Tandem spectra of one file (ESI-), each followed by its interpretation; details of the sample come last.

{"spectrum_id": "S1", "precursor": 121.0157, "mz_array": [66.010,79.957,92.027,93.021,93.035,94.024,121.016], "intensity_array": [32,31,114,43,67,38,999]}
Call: Ion formula probably C4HN4O-. The call may need more than this one scan. The spectrum may be mixed. It comes off at 82 s. Energy setting: 33.

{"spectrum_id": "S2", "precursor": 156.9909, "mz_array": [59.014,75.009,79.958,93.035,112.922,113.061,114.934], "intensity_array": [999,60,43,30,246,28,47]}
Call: Neutral losses: H3PO4 to 59.014. Low-mass fragments fit 75.009 C2H3O3-, 59.014 C2H3O2-. Formula: undetermined. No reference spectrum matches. The spectrum may be mixed. It comes off at 86 s. Energy setting: 33.

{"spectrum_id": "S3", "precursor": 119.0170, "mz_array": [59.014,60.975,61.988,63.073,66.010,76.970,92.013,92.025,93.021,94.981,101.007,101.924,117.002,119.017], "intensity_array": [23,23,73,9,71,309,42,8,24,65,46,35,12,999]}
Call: Likely inorganic or metal-containing ion. A better scan would help confirm this. It comes off at 88 s. Energy setting: 33.

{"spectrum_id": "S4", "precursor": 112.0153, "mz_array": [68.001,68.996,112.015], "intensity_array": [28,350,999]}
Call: Ion formula C3H2N3O2-; adduct and structure open. It comes off at 88 s. Energy setting: 33.

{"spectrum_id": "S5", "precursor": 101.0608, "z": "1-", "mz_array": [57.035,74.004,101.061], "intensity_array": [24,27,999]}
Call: Likely formula C5H10O2 ([M-H]-, ion C5H9O2-). It comes off at 91 s. Energy setting: 33.

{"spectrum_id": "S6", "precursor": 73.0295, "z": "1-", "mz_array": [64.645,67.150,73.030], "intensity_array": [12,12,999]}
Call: Ion formula probably C3H5O2-. Possibly formed in the source. It comes off at 82 s. Energy setting: 33.

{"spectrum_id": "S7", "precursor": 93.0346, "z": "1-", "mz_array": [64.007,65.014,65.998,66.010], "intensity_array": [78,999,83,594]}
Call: Ion formula probably C6H5O-. The call may need more than this one scan. The spectrum may be mixed. It comes off at 83 s. Energy setting: 33.

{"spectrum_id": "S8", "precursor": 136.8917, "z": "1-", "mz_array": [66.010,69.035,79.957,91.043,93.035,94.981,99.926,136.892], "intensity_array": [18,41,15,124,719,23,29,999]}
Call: Formula: undetermined. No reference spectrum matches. It comes off at 82 s. Energy setting: 33.

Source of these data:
MS platform: Thermo Orbitrap Exploris 120
Study design: Tests whether loss of TIGAR in intestinal epithelium changes glycolysis and pentose phosphate pathway metabolites in mouse colon. Colon tissue from floxed control and epithelium-specific TIGAR knockout mice was compared with and without DSS-induced colitis, 3 mice per group.
Sample metadata: run type: pooled QC; chromatography: HILIC; ACQUITY UPLC BEH Amide (150 x 2.1 mm, 1.7 μm); material: Colon
Dataset: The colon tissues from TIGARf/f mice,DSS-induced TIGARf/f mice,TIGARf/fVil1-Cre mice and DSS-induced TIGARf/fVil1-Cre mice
